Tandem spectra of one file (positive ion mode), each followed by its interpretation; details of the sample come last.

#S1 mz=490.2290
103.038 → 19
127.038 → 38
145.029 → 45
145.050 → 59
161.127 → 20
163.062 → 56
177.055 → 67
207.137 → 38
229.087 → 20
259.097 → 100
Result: Tentative composition C22H36NO11+. Another ion of the same compound would help confirm this. Retention time: 3.6 min.
Fragment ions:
103.038 C4H7O3+
127.038 C6H7O3+
145.029 C9H5O2+
145.050 C6H9O4+
177.055 C10H9O3+
207.137 C13H19O2+
229.087 C14H13O3+
259.097 C15H15O4+

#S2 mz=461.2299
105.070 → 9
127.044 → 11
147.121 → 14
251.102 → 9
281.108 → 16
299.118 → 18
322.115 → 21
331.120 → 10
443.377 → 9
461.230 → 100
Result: Small ions: 105.070 C8H9+. Retention time: 8.5 min.

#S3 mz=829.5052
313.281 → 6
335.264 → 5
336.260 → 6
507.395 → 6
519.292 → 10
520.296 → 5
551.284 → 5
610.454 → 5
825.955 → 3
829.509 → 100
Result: Unknown. Retention time: 9.8 min.

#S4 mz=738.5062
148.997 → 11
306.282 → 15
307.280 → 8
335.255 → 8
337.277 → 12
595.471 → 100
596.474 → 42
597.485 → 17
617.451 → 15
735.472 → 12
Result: A weak lead: PE 36:5, C41H72NO8P, [M+H]+. Retention time: 12.9 min.
Fragment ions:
335.255 C21H35O3+
617.451 C34H66O7P+ (C7H7NO lost)

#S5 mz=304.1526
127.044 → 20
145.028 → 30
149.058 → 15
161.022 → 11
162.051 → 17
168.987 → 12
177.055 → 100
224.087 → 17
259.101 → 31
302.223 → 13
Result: Tentative composition C17H22NO4+. A better scan would help confirm this. Retention time: 1.8 min.
Fragment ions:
145.028 C9H5O2+ (C8H17NO2 lost)
149.058 C9H9O2+ (C8H13NO2 lost)
161.022 C9H5O3+ (C8H17NO lost)
177.055 C10H9O3+ (C7H13NO lost)

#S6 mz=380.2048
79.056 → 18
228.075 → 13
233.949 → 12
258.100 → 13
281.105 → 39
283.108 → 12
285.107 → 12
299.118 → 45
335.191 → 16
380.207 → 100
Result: No confident match or formula. Retention time: 9.5 min.

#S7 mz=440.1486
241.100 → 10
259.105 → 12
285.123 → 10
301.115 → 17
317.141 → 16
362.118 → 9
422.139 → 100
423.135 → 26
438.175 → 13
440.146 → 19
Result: Candidate ion formulas, none certain: C19H26N3O7S+ (score 0.31, explains 80%). Neutral losses: H2O to 422.139. Retention time: 1.8 min.

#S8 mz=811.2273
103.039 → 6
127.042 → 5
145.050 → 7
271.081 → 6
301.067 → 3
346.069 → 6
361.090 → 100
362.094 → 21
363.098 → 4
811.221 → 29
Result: Tentative composition C36H43O21+. Retention time: 3.9 min.
Fragment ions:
103.039 C4H7O3+
145.050 C6H9O4+
271.081 C12H15O7+
361.090 C18H17O8+
811.221 precursor

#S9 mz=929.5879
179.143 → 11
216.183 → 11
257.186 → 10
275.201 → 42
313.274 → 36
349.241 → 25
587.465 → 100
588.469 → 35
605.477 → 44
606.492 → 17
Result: Neutral losses: C12H20O10 to 605.477. Retention time: 10.7 min.

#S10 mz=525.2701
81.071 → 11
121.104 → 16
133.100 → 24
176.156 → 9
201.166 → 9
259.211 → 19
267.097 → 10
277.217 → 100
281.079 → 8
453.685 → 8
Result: Small ions: 81.071 C6H9+. Retention time: 4.8 min.

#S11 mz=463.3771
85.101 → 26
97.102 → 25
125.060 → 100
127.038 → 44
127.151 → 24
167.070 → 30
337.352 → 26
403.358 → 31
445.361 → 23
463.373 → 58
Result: Neutral losses: C2H4O2 to 403.358. Small ions: 97.102 C7H13+, 85.101 C6H13+. Retention time: 12.3 min.

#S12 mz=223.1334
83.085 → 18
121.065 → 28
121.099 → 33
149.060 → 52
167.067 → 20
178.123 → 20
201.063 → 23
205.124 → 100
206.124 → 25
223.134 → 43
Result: Ion formula C13H19O3+; adduct and structure open. Some main peaks are unassigned, so the spectrum may be mixed. Retention time: 3.0 min.

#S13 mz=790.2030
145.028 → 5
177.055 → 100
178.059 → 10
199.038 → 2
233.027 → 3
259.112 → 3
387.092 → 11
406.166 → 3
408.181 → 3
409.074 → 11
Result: [2M+NH4]+ of C16H18O11; probably O-Feruloylgalactaric acid, COc1cc(C=CC(=O)OC(C(=O)O)C(O)C(O)C(O)C(=O)O)ccc1O or a near isomer. Another ion of the same compound would help confirm this. Retention time: 1.7 min.
Fragment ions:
145.028 C9H5O2+
177.055 C10H9O3+
387.092 C16H19O11+
409.074 C18H17O11+

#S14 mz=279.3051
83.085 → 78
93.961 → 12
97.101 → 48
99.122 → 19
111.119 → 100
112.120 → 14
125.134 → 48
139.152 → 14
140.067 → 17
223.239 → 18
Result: Ion formula C20H39+; adduct and structure open. Some main peaks are unassigned, so the spectrum may be mixed. Retention time: 11.6 min.

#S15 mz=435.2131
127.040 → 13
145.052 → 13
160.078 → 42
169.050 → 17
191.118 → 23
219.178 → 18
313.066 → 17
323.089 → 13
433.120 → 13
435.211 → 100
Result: Not annotated. Retention time: 2.2 min.

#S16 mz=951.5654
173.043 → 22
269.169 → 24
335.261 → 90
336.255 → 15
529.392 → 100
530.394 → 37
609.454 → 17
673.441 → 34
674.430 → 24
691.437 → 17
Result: Tentative composition C46H90NaO14P2+. Another ion of the same compound would help confirm this. Retention time: 8.9 min.
Fragment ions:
173.043 C7H9O5+

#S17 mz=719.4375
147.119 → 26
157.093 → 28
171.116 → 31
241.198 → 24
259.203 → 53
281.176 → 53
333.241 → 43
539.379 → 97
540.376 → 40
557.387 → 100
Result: Tentative composition C40H63O11+. Retention time: 7.8 min.

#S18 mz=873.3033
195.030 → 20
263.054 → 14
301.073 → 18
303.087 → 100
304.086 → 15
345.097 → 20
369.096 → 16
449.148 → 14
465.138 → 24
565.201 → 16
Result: Tentative composition C39H53O22+. Retention time: 2.8 min.
Fragment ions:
195.030 C9H7O5+
263.054 C13H11O6+
301.073 C16H13O6+
303.087 C16H15O6+
345.097 C18H17O7+
369.096 C20H17O7+
449.148 C15H29O15+
465.138 C22H25O11+
565.201 C20H37O18+

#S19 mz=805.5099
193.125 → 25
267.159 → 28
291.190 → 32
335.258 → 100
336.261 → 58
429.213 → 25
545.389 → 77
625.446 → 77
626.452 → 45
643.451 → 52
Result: Neutral losses: C6H12O6 to 625.446. Retention time: 10.2 min.

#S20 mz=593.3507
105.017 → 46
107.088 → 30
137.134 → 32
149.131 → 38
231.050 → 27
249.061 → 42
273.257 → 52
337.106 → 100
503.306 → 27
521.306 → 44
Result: Small ions: 105.017 C3H5O4+. Retention time: 4.1 min.

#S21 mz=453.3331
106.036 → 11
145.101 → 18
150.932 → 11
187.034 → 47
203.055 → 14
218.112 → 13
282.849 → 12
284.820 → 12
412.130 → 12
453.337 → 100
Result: Small ions: 145.101 C11H13+. Retention time: 12.8 min.

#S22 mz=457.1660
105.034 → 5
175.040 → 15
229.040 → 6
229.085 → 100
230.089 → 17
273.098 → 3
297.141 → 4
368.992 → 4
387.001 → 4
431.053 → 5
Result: Possibly a dimer of the ion at 229.085. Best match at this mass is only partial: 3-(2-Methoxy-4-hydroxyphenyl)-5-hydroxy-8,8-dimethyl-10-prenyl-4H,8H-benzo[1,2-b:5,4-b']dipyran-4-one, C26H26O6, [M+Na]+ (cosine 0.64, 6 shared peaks). Retention time: 1.1 min.

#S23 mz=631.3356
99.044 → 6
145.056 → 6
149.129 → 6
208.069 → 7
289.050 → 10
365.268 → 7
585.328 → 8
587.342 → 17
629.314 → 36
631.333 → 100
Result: Neutral losses: CO2 to 587.342, CH2O2 to 585.328. Retention time: 3.6 min.

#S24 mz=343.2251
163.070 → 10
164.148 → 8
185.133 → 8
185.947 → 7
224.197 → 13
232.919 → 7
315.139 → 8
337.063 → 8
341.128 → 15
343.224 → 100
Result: Tentative composition C20H32NaO3+. Another ion of the same compound would help confirm this. Retention time: 9.0 min.

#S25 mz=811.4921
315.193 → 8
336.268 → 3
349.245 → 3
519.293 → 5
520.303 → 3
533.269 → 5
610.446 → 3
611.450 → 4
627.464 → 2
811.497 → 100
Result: Unassigned. Retention time: 10.7 min.

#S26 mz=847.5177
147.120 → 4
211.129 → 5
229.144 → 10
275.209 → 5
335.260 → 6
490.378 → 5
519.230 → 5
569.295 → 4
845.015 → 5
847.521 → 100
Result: Unknown. Retention time: 8.4 min.

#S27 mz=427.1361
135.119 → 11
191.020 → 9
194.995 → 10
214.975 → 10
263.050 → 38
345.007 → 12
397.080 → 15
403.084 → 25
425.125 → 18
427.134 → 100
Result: Tentative composition C21H24NaO8+. Another ion of the same compound would help confirm this. Retention time: 5.1 min.

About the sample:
Sample origin: Citrus sinensis
MS platform: maXis 4G
Preparation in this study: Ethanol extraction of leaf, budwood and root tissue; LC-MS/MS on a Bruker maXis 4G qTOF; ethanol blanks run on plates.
Health: Sick
Extract: ethanol
Genotype: rootstock Swingle
Disease rating: 4
Setting: orchard grove
Strain: Valencia scion
Material: Leaf
Project: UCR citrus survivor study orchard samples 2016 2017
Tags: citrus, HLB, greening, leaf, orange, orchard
